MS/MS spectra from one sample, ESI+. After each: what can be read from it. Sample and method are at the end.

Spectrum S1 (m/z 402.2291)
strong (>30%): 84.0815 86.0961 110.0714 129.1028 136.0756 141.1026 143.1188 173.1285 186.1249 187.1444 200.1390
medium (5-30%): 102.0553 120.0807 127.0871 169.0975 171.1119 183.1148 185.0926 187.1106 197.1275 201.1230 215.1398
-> By mass alone: 143.1188 C7H15N2O+, 141.1026 C7H13N2O+, 127.0871 C6H11N2O+, 110.0714 C5H8N3+, 102.0553 C4H8NO2+, 86.0961 C5H12N+, 84.0815 C5H10N+. No formula scored well. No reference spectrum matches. Retention time: 3.2 min.

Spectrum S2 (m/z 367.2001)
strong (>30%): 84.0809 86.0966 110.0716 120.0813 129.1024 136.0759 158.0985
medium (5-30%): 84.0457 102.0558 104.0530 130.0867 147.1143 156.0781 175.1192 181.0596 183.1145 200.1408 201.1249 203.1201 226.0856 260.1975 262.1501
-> By mass alone: 130.0867 C6H12NO2+, 102.0558 C4H8NO2+, 86.0966 C5H12N+, 84.0809 C5H10N+. No formula scored well. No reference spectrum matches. Retention time: 3.2 min.

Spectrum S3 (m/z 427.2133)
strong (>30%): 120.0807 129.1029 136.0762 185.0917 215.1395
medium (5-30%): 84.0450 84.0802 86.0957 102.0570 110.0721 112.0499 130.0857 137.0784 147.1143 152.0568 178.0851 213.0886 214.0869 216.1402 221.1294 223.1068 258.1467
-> By mass alone: 136.0762 C8H10NO+, 112.0499 C4H6N3O+, 86.0957 C5H12N+, 84.0802 C5H10N+, 84.0450 C4H6NO+. No formula scored well. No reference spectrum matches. Retention time: 2.9 min.

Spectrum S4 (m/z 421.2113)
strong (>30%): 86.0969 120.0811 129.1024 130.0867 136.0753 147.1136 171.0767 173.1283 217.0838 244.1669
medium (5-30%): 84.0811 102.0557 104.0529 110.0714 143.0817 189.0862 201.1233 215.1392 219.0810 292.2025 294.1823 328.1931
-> By mass alone: 171.0767 C7H11N2O3+, 143.0817 C6H11N2O2+, 130.0867 C6H12NO2+, 102.0557 C4H8NO2+, 86.0969 C5H12N+, 84.0811 C5H10N+. No formula scored well. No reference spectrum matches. Retention time: 3.5 min.

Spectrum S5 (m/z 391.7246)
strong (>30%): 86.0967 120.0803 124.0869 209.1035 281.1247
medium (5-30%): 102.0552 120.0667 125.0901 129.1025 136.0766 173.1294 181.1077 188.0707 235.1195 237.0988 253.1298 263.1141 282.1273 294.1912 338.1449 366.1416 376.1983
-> By mass alone: 136.0766 C8H10NO+, 124.0869 C6H10N3+, 102.0552 C4H8NO2+, 86.0967 C5H12N+. No formula scored well. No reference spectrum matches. Retention time: 3.4 min.

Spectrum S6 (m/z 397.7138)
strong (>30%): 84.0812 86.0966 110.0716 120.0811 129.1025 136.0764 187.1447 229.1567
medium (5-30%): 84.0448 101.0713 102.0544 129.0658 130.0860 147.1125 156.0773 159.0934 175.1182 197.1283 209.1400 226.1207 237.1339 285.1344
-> By mass alone: 147.1125 C6H15N2O2+, 136.0764 C8H10NO+, 129.0658 C5H9N2O2+, 102.0544 C4H8NO2+, 101.0713 C4H9N2O+, 86.0966 C5H12N+, 84.0812 C5H10N+, 84.0448 C4H6NO+. No formula scored well. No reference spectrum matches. Retention time: 3.6 min.

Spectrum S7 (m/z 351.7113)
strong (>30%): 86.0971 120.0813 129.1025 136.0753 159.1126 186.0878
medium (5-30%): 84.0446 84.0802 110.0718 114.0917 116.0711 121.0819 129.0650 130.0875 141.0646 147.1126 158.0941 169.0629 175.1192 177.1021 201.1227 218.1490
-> By mass alone: 147.1126 C6H15N2O2+, 116.0711 C5H10NO2+, 114.0917 C6H12NO+, 86.0971 C5H12N+, 84.0802 C5H10N+, 84.0446 C4H6NO+. No formula scored well. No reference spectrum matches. Retention time: 3.0 min.

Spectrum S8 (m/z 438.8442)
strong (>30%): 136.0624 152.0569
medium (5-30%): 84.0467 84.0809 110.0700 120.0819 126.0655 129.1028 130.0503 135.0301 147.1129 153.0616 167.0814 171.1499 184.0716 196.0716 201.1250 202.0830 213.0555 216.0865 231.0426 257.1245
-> By mass alone: 171.1499 C9H19N2O+, 147.1129 C6H15N2O2+, 130.0503 C5H8NO3+, 126.0655 C5H8N3O+, 84.0809 C5H10N+. No formula scored well. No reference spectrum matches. Retention time: 2.9 min.

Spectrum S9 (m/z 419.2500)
strong (>30%): 86.0968 [C5H12N+] 173.1287 [C8H17N2O2+] 201.1236 [C9H17N2O3+]
medium (5-30%): 84.0440 [C4H6NO+] 101.0705 [C4H9N2O+] 102.0557 [C4H8NO2+] 110.0717 [C5H8N3+] 120.0805 128.1067 [C7H14NO+] 129.1026 136.0763 [C8H10NO+] 141.0647 159.0766 [C6H11N2O3+] 171.1491 [C9H19N2O+] 174.1320 187.1440 [C9H19N2O2+] 198.1118 199.1445 [C10H19N2O2+] 203.1033 [C8H15N2O4+] 208.0622 215.1400 [C10H19N2O3+] 219.1341 [C9H19N2O4+]
-> C18H35N4O7+; most likely C18H34N4O7 as [M+H]+. No structure assigned. (p = 0.84). Retention time: 3.1 min.

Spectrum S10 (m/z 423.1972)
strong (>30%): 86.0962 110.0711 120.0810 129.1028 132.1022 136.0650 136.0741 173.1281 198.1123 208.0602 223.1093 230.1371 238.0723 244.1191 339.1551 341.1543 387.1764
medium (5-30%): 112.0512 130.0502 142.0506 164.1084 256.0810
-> Losses from the precursor: 2 H2O to 387.1764. By mass alone: 142.0506 C6H8NO3+, 132.1022 C6H14NO2+, 130.0502 C5H8NO3+, 110.0711 C5H8N3+, 86.0962 C5H12N+. No formula scored well. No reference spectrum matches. Retention time: 3.0 min.

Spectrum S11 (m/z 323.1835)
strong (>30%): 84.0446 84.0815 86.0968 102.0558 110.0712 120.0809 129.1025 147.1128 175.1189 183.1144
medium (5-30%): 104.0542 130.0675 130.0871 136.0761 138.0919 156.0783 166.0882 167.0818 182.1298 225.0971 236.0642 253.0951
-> By mass alone: 147.1128 C6H15N2O2+, 138.0919 C8H12NO+, 136.0761 C8H10NO+, 130.0871 C6H12NO2+, 110.0712 C5H8N3+, 102.0558 C4H8NO2+, 86.0968 C5H12N+, 84.0815 C5H10N+, 84.0446 C4H6NO+. Candidate ion formulas, none certain: C14H23N6O3+ 0.09. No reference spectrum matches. Retention time: 3.0 min.

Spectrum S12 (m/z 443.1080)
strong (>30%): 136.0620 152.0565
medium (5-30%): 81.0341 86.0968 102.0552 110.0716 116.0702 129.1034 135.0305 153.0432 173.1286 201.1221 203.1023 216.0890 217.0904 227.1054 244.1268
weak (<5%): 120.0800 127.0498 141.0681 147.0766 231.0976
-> By mass alone: 116.0702 C5H10NO2+, 102.0552 C4H8NO2+, 86.0968 C5H12N+, 81.0341 C5H5O+. No formula scored well. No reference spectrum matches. Retention time: 2.9 min.

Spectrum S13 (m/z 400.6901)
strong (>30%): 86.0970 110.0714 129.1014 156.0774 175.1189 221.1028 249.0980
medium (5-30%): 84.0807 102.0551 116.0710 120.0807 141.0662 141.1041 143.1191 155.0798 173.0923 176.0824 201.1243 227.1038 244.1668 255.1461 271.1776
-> By mass alone: 173.0923 C7H13N2O3+, 141.0662 C6H9N2O2+, 116.0710 C5H10NO2+, 102.0551 C4H8NO2+, 86.0970 C5H12N+, 84.0807 C5H10N+. No formula scored well. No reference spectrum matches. Retention time: 3.0 min.

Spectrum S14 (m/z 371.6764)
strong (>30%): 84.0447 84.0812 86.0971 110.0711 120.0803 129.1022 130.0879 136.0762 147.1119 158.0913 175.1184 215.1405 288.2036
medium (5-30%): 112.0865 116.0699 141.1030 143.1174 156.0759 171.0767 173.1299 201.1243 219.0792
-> By mass alone: 171.0767 C7H11N2O3+, 141.1030 C7H13N2O+, 136.0762 C8H10NO+, 116.0699 C5H10NO2+, 112.0865 C5H10N3+, 110.0711 C5H8N3+, 86.0971 C5H12N+, 84.0812 C5H10N+, 84.0447 C4H6NO+. No formula scored well. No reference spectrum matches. Retention time: 3.4 min.

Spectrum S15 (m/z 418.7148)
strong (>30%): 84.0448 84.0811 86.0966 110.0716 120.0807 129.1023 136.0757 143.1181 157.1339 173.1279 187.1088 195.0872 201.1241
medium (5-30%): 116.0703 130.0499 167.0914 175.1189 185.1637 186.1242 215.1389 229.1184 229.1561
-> By mass alone: 157.1339 C8H17N2O+, 130.0499 C5H8NO3+, 116.0703 C5H10NO2+, 86.0966 C5H12N+, 84.0811 C5H10N+, 84.0448 C4H6NO+. No formula scored well. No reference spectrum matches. Retention time: 3.3 min.

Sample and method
Sample origin: Kyphosus
MS platform: maXis
Extract: 50% MeOH/H2O
Material: gut digesta
Method: polar C18, ESI positive, DDA, maXis HD
Gut section: midgut 1
Dataset: Fishgut Samples from Kona June 2019
